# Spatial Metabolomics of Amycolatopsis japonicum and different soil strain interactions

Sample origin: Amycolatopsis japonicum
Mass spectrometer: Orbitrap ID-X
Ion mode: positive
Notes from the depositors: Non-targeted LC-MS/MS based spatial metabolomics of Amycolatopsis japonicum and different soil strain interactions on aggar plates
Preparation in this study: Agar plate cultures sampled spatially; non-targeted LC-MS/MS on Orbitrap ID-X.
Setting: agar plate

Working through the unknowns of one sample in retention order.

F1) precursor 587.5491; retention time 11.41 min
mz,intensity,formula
87.0437,3,C4H7O2+
89.0593,63,
90.0627,17,
91.0636,10,
133.0856,30,
134.0889,14,
135.0903,7,
177.1123,5,
178.1159,4,
179.1165,3,
372.2307,6,
373.2327,15,
374.2357,11,
587.5491,100,precursor
Best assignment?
[M+Na]+ of C36H72N2O2; a weak lead is N-[2-(hexadecanoylamino)ethyl]octadecanamide, CCCCCCCCCCCCCCCCCC(=O)NCCNC(=O)CCCCCCCCCCCCCCC or something close to it. This ion alone may not settle the call.

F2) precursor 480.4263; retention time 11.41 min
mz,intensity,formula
87.0437,7,C4H7O2+
89.0594,85,
90.0627,7,
133.0857,51,
134.0889,5,
151.0963,4,C6H15O4+
177.1121,9,
195.1226,8,C8H19O5+
239.1491,100,C10H23O6+
283.1755,5,
284.1792,4,
345.2357,2,
480.4266,5,precursor
What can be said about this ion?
[M+NH4]+ of C26H54O6; a weak lead is 2-[2-[2-[2-(2-hexadecoxyethoxy)ethoxy]ethoxy]ethoxy]ethanol, CCCCCCCCCCCCCCCCOCCOCCOCCOCCOCCO or something close to it.
Structure candidates for C26H54O6 [M+NH4]+, most likely first: 2-[2-[2-[2-(2-hexadecoxyethoxy)ethoxy]ethoxy]ethoxy]ethanol, CCCCCCCCCCCCCCCCOCCOCCOCCOCCOCCO: 55%; CCCCCCCCCCCCCCC(C)OCCOCCOCCOCCOCCO (in silico): 4%; none of these: 41%

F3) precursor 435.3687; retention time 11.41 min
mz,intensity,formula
89.0594,100,
133.0858,49,
151.0964,4,C6H15O4+
177.1121,6,
195.1227,4,
239.1491,29,C10H23O6+
Which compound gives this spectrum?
[M+H]+ of C24H50O6; a weak lead is CCCCCCCCCCCCCCOCCOCCOCCOCCOCCO or something close to it.
Structure candidates for C24H50O6 [M+H]+, most likely first: CCCCCCCCCCCCCCOCCOCCOCCOCCOCCO: 53%; CCCCCCCCCCCCC(C)OCCOCCOCCOCCOCCO (in silico): 3%; none of these: 44%

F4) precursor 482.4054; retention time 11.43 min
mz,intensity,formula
89.0596,100,
133.0860,57,
177.1124,13,
195.1228,5,C8H19O5+
239.1492,5,C10H23O6+
283.1754,62,C12H27O7+
What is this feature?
C25H56NO7+; most likely C25H52O7 as [M+NH4]+. No structure assigned. Likely class: Organooxygen compounds.
Structure candidates for C25H52O7 [M+NH4]+, most likely first: CCCCCCCCCCCCCOCCOCCOCCOCCOCCOCCO: 27%; CCCCCCCCCCCC(C)OCCOCCOCCOCCOCCOCCO (in silico): 8%; none of these: 65%

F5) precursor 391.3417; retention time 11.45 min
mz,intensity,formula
89.0594,100,
107.0702,6,C4H11O3+
133.0858,40,
151.0964,7,C6H15O4+
177.1121,7,
195.1227,45,C8H19O5+
What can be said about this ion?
[M+H]+ of C22H46O5; probably 2-[2-[2-(2-tetradecoxyethoxy)ethoxy]ethoxy]ethanol, CCCCCCCCCCCCCCOCCOCCOCCOCCO or a near isomer.
Structure candidates for C22H46O5 [M+H]+, most likely first: 2-[2-[2-(2-tetradecoxyethoxy)ethoxy]ethoxy]ethanol, CCCCCCCCCCCCCCOCCOCCOCCOCCO: 72%; none of these: 28%

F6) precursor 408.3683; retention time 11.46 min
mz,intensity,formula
87.0437,2,
89.0593,95,
107.0699,4,C4H11O3+
133.0857,43,
151.0963,8,C6H15O4+
177.1123,9,
195.1226,100,C8H19O5+
What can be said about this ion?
[M+NH4]+ of C22H46O5; a weak lead is 2-[2-[2-(2-tetradecoxyethoxy)ethoxy]ethoxy]ethanol, CCCCCCCCCCCCCCOCCOCCOCCOCCO or something close to it.
Structure candidates for C22H46O5 [M+NH4]+, most likely first: 2-[2-[2-(2-tetradecoxyethoxy)ethoxy]ethoxy]ethanol, CCCCCCCCCCCCCCOCCOCCOCCOCCO: 65%; none of these: 35%

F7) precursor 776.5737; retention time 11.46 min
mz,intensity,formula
87.0438,15,C4H7O2+
89.0594,100,C4H9O2+
117.0910,2,
131.0703,6,C6H11O3+
133.0858,87,C6H13O3+
175.0967,5,C8H15O4+
177.1123,20,C8H17O4+
221.1384,5,C10H21O5+
265.1658,2,
283.1751,3,
353.2185,2,
547.3326,2,
591.3600,27,
776.5780,9,precursor
Which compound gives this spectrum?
Ion formula probably C38H82NO14+. Likely class: Organooxygen compounds.
Structure candidates for C38H78O14 [M+NH4]+, most likely first: CCCCCCCCCCCCOCCOCCOCCOCCOCCOCCOCCOCCOCCOCCOCCOCCOCCO: 42%; none of these: 58%

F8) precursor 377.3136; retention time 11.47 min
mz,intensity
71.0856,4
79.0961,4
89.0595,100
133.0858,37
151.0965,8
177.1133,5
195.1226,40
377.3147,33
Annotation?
Low-mass fragments fit 151.0965 C6H15O4+, 133.0858 C6H13O3+, 89.0595 C4H9O2+. Commonly read as 133.0858 (polyethylene glycol unit), 89.0595 (polyethylene glycol unit), though other structures fit. No formula scored well. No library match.
